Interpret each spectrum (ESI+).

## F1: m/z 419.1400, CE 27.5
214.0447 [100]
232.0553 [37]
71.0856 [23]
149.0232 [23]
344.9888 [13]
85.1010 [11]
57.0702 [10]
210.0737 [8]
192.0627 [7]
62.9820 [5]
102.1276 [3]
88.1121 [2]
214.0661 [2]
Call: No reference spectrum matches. No confident formula. By mass alone: 85.1010 C6H13+, 71.0856 C5H11+, 57.0702 C4H9+. Observed at 26.3 min.

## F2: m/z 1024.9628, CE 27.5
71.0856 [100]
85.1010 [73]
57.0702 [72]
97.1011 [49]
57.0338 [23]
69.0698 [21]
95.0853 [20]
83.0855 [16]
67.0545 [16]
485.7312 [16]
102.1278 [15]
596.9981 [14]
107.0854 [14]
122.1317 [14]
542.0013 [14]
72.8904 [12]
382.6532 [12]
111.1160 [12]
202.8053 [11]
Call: Best ion formula, uncertain: C67H126NO5+. This ion alone may not settle the call. Confidence 0.50. Observed at 26.2 min.
Peak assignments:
111.1160: C8H15+
107.0854: C8H11+
102.1278: C6H16N+
97.1011: C7H13+
95.0853: C7H11+
85.1010: C6H13+
83.0855: C6H11+
71.0856: C5H11+
69.0698: C5H9+
67.0545: C5H7+
57.0702: C4H9+
57.0338: C3H5O+

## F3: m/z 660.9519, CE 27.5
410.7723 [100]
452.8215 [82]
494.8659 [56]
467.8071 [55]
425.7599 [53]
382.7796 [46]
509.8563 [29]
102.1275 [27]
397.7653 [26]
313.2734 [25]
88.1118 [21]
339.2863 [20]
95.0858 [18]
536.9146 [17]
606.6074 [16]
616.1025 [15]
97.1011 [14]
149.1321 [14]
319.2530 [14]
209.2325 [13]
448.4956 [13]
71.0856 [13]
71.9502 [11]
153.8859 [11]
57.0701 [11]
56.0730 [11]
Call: Reads as inorganic or metal-containing ion. Confidence 0.80. Observed at 26.2 min.

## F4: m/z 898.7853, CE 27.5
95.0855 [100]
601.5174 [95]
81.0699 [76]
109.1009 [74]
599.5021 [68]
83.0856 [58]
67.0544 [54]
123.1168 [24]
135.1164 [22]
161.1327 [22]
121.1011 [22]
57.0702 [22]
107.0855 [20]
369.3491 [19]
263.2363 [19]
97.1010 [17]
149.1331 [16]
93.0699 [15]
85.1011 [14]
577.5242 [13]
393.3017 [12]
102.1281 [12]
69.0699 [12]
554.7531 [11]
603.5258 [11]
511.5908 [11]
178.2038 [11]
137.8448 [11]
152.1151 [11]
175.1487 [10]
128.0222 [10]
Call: Best ion formula, uncertain: C57H104NO6+. Observed at 26.4 min.
Peak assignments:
601.5174: C39H69O4+
599.5021: C39H67O4+
393.3017: C27H39NO+•
263.2363: C18H31O+
175.1487: C13H19+
161.1327: C12H17+
149.1331: C11H17+
135.1164: C10H15+
123.1168: C9H15+
121.1011: C9H13+
109.1009: C8H13+
107.0855: C8H11+
97.1010: C7H13+
95.0855: C7H11+
93.0699: C7H9+
85.1011: C6H13+
83.0856: C6H11+
81.0699: C6H9+
69.0699: C5H9+
67.0544: C5H7+
57.0702: C4H9+

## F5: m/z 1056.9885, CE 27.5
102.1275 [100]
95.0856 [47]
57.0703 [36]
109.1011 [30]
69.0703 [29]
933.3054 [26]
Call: Best ion formula, uncertain: C68H130NO6+. A better scan would help confirm this. Confidence 0.71. Observed at 26.3 min.
Peak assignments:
109.1011: C8H13+
95.0856: C7H11+
69.0703: C5H9+
57.0703: C4H9+

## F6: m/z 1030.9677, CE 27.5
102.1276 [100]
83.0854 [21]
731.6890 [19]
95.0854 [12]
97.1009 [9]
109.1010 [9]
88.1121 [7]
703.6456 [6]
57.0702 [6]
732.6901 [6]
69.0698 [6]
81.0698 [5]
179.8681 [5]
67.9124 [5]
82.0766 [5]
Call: Best ion formula, uncertain: C66H128NO6+. A better scan would help confirm this. Confidence 0.72. Observed at 26.2 min.
Peak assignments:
731.6890: C48H91O4+
109.1010: C8H13+
97.1009: C7H13+
95.0854: C7H11+
83.0854: C6H11+
81.0698: C6H9+
69.0698: C5H9+
57.0702: C4H9+

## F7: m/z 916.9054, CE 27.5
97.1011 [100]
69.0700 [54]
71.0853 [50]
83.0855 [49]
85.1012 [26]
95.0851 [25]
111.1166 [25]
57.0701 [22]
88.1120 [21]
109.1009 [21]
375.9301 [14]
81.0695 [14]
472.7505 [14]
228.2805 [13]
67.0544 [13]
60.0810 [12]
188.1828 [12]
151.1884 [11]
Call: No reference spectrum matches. No confident formula. By mass alone: 111.1166 C8H15+, 109.1009 C8H13+, 97.1011 C7H13+, 95.0851 C7H11+, 88.1120 C5H14N+, 85.1012 C6H13+, 83.0855 C6H11+, 81.0695 C6H9+, 71.0853 C5H11+, 69.0700 C5H9+, 67.0544 C5H7+, 60.0810 C3H10N+, 57.0701 C4H9+. Observed at 26.4 min.

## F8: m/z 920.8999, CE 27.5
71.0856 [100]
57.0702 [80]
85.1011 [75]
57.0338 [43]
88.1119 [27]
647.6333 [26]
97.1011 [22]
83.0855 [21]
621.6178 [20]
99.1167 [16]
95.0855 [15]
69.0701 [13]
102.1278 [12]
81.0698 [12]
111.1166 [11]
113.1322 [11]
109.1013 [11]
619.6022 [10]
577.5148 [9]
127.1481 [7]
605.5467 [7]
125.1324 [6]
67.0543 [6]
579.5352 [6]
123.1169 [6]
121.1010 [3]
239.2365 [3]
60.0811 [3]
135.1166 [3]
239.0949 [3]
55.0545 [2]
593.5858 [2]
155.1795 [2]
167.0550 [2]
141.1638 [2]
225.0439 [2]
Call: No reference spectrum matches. No confident formula. By mass alone: 127.1481 C9H19+, 125.1324 C9H17+, 123.1169 C9H15+, 113.1322 C8H17+, 111.1166 C8H15+, 109.1013 C8H13+, 102.1278 C6H16N+, 99.1167 C7H15+, 97.1011 C7H13+, 95.0855 C7H11+, 88.1119 C5H14N+, 85.1011 C6H13+, 83.0855 C6H11+, 81.0698 C6H9+, 71.0856 C5H11+, 69.0701 C5H9+, 67.0543 C5H7+, 57.0702 C4H9+, 57.0338 C3H5O+. Observed at 26.2 min.

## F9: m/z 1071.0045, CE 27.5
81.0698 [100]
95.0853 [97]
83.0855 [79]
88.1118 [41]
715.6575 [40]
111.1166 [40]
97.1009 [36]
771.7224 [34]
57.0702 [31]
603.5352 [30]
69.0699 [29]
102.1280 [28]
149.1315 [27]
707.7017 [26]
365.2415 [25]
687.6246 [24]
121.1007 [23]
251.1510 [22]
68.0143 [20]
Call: The ion is C69H132NO6+. A better scan would help confirm this. Confidence 0.97. Observed at 26.4 min.
Peak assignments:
771.7224: C51H95O4+
715.6575: C47H87O4+
603.5352: C39H71O4+
251.1510: C14H21NO3+•
149.1315: C11H17+
121.1007: C9H13+
111.1166: C8H15+
97.1009: C7H13+
95.0853: C7H11+
83.0855: C6H11+
81.0698: C6H9+
69.0699: C5H9+
57.0702: C4H9+

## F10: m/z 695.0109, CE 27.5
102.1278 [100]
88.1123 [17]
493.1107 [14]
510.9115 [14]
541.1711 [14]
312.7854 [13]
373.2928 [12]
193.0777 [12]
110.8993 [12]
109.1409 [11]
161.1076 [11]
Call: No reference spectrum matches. No confident formula. By mass alone: 161.1076 C10H13N2+, 102.1278 C6H16N+, 88.1123 C5H14N+. Observed at 26.3 min.

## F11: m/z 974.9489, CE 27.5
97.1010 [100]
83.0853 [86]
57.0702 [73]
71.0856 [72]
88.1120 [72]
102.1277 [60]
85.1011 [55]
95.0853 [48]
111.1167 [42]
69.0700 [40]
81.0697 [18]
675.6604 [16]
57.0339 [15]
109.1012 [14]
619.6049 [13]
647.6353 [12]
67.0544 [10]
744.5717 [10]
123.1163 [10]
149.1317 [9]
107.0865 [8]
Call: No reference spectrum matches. No confident formula. By mass alone: 149.1317 C11H17+, 123.1163 C9H15+, 111.1167 C8H15+, 109.1012 C8H13+, 102.1277 C6H16N+, 97.1010 C7H13+, 95.0853 C7H11+, 88.1120 C5H14N+, 85.1011 C6H13+, 83.0853 C6H11+, 81.0697 C6H9+, 71.0856 C5H11+, 69.0700 C5H9+, 67.0544 C5H7+, 57.0702 C4H9+, 57.0339 C3H5O+. Observed at 26.4 min.

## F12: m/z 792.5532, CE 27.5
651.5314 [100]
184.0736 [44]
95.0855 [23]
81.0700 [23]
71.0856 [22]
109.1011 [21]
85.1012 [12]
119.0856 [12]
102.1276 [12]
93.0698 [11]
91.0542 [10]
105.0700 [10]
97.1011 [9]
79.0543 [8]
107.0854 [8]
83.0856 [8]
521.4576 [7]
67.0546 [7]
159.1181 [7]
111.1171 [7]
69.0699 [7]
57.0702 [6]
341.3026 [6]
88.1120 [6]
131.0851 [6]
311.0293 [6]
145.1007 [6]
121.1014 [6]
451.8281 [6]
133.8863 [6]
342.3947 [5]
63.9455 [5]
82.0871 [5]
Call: Best ion formula, uncertain: C45H79NO8P+. Confidence 0.85. Observed at 26.4 min.
Peak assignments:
145.1007: C11H13+
131.0851: C10H11+
121.1014: C9H13+
119.0856: C9H11+
111.1171: C8H15+
109.1011: C8H13+
107.0854: C8H11+
105.0700: C8H9+
102.1276: C6H16N+
97.1011: C7H13+
95.0855: C7H11+
93.0698: C7H9+
91.0542: C7H7+
88.1120: C5H14N+
85.1012: C6H13+
83.0856: C6H11+
81.0700: C6H9+
79.0543: C6H7+
71.0856: C5H11+
69.0699: C5H9+
67.0546: C5H7+
57.0702: C4H9+

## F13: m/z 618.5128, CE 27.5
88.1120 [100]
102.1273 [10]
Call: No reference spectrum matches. No confident formula. By mass alone: 102.1273 C6H16N+, 88.1120 C5H14N+. Observed at 26.4 min.

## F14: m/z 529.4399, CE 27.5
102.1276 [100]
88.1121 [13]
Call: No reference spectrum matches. Tentative formulas, best first: C30H61N2O3S+ (76% of fragment height). By mass alone: 102.1276 C6H16N+, 88.1121 C5H14N+. Observed at 26.2 min.

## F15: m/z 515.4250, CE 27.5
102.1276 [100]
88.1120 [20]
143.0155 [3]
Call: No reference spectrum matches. Tentative formulas, best first: C29H59N2O3S+ (100% of fragment height). By mass alone: 102.1276 C6H16N+, 88.1120 C5H14N+. Observed at 26.3 min.

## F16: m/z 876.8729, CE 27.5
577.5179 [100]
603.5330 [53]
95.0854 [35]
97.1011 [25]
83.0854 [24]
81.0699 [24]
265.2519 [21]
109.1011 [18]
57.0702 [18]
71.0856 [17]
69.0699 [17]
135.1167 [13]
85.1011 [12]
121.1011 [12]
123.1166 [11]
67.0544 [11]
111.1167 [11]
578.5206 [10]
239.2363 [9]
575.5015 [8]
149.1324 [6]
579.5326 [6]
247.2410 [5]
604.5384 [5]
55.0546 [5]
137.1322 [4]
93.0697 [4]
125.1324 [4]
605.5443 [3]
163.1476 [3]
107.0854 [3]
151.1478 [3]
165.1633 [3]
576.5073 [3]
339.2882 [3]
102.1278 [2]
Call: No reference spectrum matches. No confident formula. By mass alone: 149.1324 C11H17+, 135.1167 C10H15+, 123.1166 C9H15+, 121.1011 C9H13+, 111.1167 C8H15+, 109.1011 C8H13+, 97.1011 C7H13+, 95.0854 C7H11+, 85.1011 C6H13+, 83.0854 C6H11+, 81.0699 C6H9+, 71.0856 C5H11+, 69.0699 C5H9+, 67.0544 C5H7+, 57.0702 C4H9+. The spectrum may be mixed. Observed at 26.2 min.

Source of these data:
Acquired on: Thermo Q Exactive Orbitrap
Study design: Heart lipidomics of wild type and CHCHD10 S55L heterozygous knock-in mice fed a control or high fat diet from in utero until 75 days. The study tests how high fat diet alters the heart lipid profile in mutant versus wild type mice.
Run type: pooled QC
Method: positive mode
This injection: sample source: Heart; treatment: Control Diet; material: Heart
Data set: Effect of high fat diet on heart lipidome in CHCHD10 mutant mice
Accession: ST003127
